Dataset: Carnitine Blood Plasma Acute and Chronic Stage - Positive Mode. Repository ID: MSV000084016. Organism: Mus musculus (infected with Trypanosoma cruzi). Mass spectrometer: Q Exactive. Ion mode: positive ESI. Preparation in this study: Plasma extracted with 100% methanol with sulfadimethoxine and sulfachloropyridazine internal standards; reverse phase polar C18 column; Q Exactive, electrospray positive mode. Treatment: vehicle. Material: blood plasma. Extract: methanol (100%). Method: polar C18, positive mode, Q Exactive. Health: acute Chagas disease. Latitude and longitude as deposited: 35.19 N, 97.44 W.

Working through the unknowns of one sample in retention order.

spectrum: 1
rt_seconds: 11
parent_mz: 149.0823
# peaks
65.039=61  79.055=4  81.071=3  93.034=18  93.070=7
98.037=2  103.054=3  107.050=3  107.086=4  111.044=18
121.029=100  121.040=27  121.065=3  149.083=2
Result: Ion formula probably C7H9N4+. The call may need more than this one scan.

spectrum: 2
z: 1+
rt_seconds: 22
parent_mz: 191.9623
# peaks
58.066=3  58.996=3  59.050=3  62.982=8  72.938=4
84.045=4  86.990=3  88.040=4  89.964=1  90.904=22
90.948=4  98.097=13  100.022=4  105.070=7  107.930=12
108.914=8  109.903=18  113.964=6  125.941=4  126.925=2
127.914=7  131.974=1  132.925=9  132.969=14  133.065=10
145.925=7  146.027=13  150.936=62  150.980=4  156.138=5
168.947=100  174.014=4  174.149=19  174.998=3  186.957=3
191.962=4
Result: Reads as inorganic or metal-containing ion.

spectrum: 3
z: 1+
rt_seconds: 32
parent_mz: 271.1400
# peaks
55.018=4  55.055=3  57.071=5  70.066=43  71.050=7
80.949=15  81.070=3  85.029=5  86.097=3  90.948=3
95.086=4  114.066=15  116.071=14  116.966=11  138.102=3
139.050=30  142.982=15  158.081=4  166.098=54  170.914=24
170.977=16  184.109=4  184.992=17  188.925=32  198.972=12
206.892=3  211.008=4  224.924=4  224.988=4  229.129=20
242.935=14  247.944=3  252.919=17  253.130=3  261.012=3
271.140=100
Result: Ion formula probably C11H19N4O4+. Likely class: Carboxylic acids and derivatives.
Peak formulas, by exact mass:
55.018 C3H3O+
55.055 C4H7+
57.071 C4H9+
70.066 C4H8N+
71.050 C4H7O+
81.070 C6H9+
85.029 C4H5O2+
86.097 C5H12N+
95.086 C7H11+
114.066 C4H8N3O+
116.071 C5H10NO2+
138.102 C7H12N3+
139.050 C6H7N2O2+
158.081 C7H12NO3+
166.098 C8H12N3O+
184.109 C8H14N3O2+
229.129 C9H17N4O3+
253.130 C11H17N4O3+
271.140 precursor

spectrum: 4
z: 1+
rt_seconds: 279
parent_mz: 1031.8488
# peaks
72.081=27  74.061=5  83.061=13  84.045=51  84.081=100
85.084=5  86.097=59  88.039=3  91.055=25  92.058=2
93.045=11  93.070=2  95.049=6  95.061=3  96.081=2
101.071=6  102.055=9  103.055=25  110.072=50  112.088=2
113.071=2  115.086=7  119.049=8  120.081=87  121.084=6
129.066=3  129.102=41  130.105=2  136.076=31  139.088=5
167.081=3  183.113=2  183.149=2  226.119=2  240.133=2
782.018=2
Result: Fragments with one fitting formula: 120.081 C8H10N+, 115.086 C5H11N2O+, 110.072 C5H8N3+, 103.055 C8H7+, 102.055 C4H8NO2+, 101.071 C4H9N2O+, 95.049 C6H7O+, 93.045 C5H5N2+, 91.055 C7H7+, 86.097 C5H12N+, 84.081 C5H10N+, 84.045 C4H6NO+, 83.061 C4H7N2+, 72.081 C4H10N+. Formula: undetermined. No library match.

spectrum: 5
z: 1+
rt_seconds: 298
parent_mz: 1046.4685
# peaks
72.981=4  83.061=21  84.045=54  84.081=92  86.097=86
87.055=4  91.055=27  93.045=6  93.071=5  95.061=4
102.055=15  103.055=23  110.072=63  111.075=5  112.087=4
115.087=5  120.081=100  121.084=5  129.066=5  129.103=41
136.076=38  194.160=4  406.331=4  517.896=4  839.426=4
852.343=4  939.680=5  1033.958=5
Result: Fragments with one fitting formula: 136.076 C8H10NO+, 129.103 C6H13N2O+, 129.066 C5H9N2O2+, 120.081 C8H10N+, 115.087 C5H11N2O+, 110.072 C5H8N3+, 103.055 C8H7+, 102.055 C4H8NO2+, 93.045 C5H5N2+, 91.055 C7H7+, 86.097 C5H12N+, 84.081 C5H10N+, 84.045 C4H6NO+, 83.061 C4H7N2+. Formula: undetermined. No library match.

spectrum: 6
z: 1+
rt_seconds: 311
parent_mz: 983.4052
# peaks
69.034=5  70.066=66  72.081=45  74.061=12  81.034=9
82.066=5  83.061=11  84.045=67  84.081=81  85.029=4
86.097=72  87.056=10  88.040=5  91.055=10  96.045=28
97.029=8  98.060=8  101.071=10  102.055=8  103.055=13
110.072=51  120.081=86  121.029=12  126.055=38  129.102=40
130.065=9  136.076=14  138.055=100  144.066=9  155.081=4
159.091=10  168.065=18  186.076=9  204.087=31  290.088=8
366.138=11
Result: Fragments with one fitting formula: 144.066 C6H10NO3+, 136.076 C8H10NO+, 130.065 C9H8N+, 120.081 C8H10N+, 110.072 C5H8N3+, 103.055 C8H7+, 102.055 C4H8NO2+, 101.071 C4H9N2O+, 98.060 C5H8NO+, 97.029 C5H5O2+, 96.045 C5H6NO+, 91.055 C7H7+, 87.056 C3H7N2O+, 86.097 C5H12N+, 84.081 C5H10N+, 84.045 C4H6NO+, 83.061 C4H7N2+, 82.066 C5H8N+, 81.034 C5H5O+, 74.061 C3H8NO+, 72.081 C4H10N+, 70.066 C4H8N+, 69.034 C4H5O+. Formula: undetermined. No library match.

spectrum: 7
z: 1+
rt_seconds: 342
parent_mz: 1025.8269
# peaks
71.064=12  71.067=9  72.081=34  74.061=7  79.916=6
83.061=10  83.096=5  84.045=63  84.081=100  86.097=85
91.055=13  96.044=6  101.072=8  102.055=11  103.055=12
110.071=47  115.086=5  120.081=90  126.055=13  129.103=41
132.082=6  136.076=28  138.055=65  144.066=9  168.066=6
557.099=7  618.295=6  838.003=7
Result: Fragments with one fitting formula: 144.066 C6H10NO3+, 132.082 C9H10N+, 129.103 C6H13N2O+, 126.055 C6H8NO2+, 120.081 C8H10N+, 115.086 C5H11N2O+, 110.071 C5H8N3+, 103.055 C8H7+, 102.055 C4H8NO2+, 101.072 C4H9N2O+, 96.044 C5H6NO+, 91.055 C7H7+, 86.097 C5H12N+, 84.081 C5H10N+, 84.045 C4H6NO+, 83.061 C4H7N2+, 74.061 C3H8NO+, 72.081 C4H10N+. Formula: undetermined. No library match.

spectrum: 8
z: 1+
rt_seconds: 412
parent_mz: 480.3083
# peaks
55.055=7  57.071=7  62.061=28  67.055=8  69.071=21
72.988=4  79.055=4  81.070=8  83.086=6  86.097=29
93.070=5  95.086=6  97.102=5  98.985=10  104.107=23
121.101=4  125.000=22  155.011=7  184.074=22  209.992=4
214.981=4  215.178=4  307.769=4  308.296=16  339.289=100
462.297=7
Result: Ion formula C23H47NO7P+; adduct and structure open. Likely class: Glycerophospholipids.
Peak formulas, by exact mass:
55.055 C4H7+
57.071 C4H9+
62.061 C2H8NO+
67.055 C5H7+
69.071 C5H9+
79.055 C6H7+
81.070 C6H9+
83.086 C6H11+
86.097 C5H12N+
93.070 C7H9+
95.086 C7H11+
97.102 C7H13+
98.985 H4O4P+
104.107 C5H14NO+
125.000 C2H6O4P+
155.011 C3H8O5P+
184.074 C5H15NO4P+
308.296 C20H38NO+
462.297 C23H45NO6P+

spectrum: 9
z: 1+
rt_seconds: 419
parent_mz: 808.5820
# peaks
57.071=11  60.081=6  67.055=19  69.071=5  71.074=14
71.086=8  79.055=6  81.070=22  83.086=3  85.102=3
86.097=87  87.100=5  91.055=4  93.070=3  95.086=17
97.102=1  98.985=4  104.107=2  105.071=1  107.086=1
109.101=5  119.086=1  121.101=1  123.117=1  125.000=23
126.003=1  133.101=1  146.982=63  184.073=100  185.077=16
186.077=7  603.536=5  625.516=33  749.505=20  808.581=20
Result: Ion formula probably C44H84NNaO8P+. Likely class: Glycerophospholipids.
Peak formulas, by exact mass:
57.071 C4H9+
60.081 C3H10N+
67.055 C5H7+
69.071 C5H9+
71.086 C5H11+
79.055 C6H7+
81.070 C6H9+
86.097 C5H12N+
91.055 C7H7+
95.086 C7H11+
109.101 C8H13+
146.982 C2H5NaO4P+
808.581 precursor
